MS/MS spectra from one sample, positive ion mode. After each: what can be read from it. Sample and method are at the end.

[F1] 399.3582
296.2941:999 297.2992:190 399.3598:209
Likely pendecamaine, CCCCCCCCCCCCCCCC(=O)NCCC[N+](C)(C)CC(=O)[O-] or a close isomer (C23H46N2O3, [M+H]+). A better scan would help confirm this. (p = 0.76). tR 350 s.
Fragment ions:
296.2941 = C19H38NO+
399.3598 = C23H47N2O3+ precursor
Possible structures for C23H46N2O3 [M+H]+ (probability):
pendecamaine, CCCCCCCCCCCCCCCC(=O)NCCC[N+](C)(C)CC(=O)[O-] 0.76
none of these 0.24

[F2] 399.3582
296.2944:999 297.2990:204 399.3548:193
[M+H]+ of C23H46N2O3; a weak lead is pendecamaine, CCCCCCCCCCCCCCCC(=O)NCCC[N+](C)(C)CC(=O)[O-] or something close to it. Likely class: Carboxylic acids and derivatives. (p = 0.69). tR 352 s.
Fragment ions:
296.2944 = C19H38NO+
399.3548 = C23H47N2O3+ precursor
Possible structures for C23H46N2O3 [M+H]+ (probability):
pendecamaine, CCCCCCCCCCCCCCCC(=O)NCCC[N+](C)(C)CC(=O)[O-] 0.69
none of these 0.31

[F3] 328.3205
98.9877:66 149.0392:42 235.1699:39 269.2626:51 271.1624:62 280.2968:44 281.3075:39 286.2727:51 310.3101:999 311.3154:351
C20H42NO2+; most likely C20H41NO2 as [M+H]+. No structure assigned. (p = 0.74). tR 357 s.
Fragment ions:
286.2727 = C17H36NO2+
310.3101 = C20H40NO+
Possible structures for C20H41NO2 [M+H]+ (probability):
N,N-Dimethylsphingosine, CCCCCCCCCCCCCC=CC(O)C(CO)N(C)C 0.19
NAE 18:0, CCCCCCCCCCCCCCCCCC(=O)NCCO 0.06
2-(methylamino)nonadec-4-ene-1,3-diol, CCCCCCCCCCCCCCC=CC(O)C(CO)NC 0.03
none of these 0.72

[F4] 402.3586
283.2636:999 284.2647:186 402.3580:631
Likely 2-hexadecanoyloxyethyl-bis(2-hydroxyethyl)-methylazanium, CCCCCCCCCCCCCCCC(=O)OCC[N+](C)(CCO)CCO or a close isomer (C23H48NO4, [M]+). (p = 0.70). tR 360 s.
Fragment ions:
283.2636 = C18H35O2+
Possible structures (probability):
2-hexadecanoyloxyethyl-bis(2-hydroxyethyl)-methylazanium, CCCCCCCCCCCCCCCC(=O)OCC[N+](C)(CCO)CCO as [M]+ 0.70
2-[2-[2-(methylamino)ethoxy]ethoxy]ethyl hexadecanoate, CCCCCCCCCCCCCCCC(=O)OCCOCCOCCNC as [M+H]+ 0.03
none of these 0.27

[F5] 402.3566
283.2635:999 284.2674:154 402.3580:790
Likely 2-hexadecanoyloxyethyl-bis(2-hydroxyethyl)-methylazanium, CCCCCCCCCCCCCCCC(=O)OCC[N+](C)(CCO)CCO or a close isomer (C23H48NO4, [M]+). (p = 0.70). tR 361 s.
Fragment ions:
283.2635 = C18H35O2+
402.3580 = C23H48NO4+ precursor
Possible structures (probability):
2-hexadecanoyloxyethyl-bis(2-hydroxyethyl)-methylazanium, CCCCCCCCCCCCCCCC(=O)OCC[N+](C)(CCO)CCO as [M]+ 0.70
2-[2-[2-(methylamino)ethoxy]ethoxy]ethyl hexadecanoate, CCCCCCCCCCCCCCCC(=O)OCCOCCOCCNC as [M+H]+ 0.03
none of these 0.27

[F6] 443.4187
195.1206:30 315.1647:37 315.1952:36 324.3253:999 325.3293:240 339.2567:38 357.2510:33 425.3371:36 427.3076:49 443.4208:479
Best ion formula, uncertain: C26H55N2O3+. Likely class: Fatty Acyls. (p = 0.81). tR 363 s.
Fragment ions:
324.3253 = C21H42NO+
443.4208 = C26H55N2O3+ precursor
Possible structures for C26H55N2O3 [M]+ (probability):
CCCCCCCCCCCCCCCCCC(=O)NCCC[N+](C)(C)CC(O)CO 0.49
none of these 0.51

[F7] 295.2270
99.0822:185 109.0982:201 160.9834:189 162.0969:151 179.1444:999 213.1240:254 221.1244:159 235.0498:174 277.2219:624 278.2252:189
Best ion formula, uncertain: C18H31O3+. tR 365 s.

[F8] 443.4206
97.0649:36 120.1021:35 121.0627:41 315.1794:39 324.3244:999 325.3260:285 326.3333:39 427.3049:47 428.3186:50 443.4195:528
Best ion formula, uncertain: C26H55N2O3+. Likely class: Fatty Acyls. A better scan would help confirm this. (p = 0.79). tR 365 s.
Fragment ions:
324.3244 = C21H42NO+
443.4195 = C26H55N2O3+ precursor
Possible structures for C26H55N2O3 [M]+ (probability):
CCCCCCCCCCCCCCCCCC(=O)NCCC[N+](C)(C)CC(O)CO 0.36
none of these 0.64

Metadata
Organism: Homo sapiens
MS platform: maXis
Preparation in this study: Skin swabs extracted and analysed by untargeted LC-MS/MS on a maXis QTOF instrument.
Clinical group: psoriasis
Material: skin swab
Project: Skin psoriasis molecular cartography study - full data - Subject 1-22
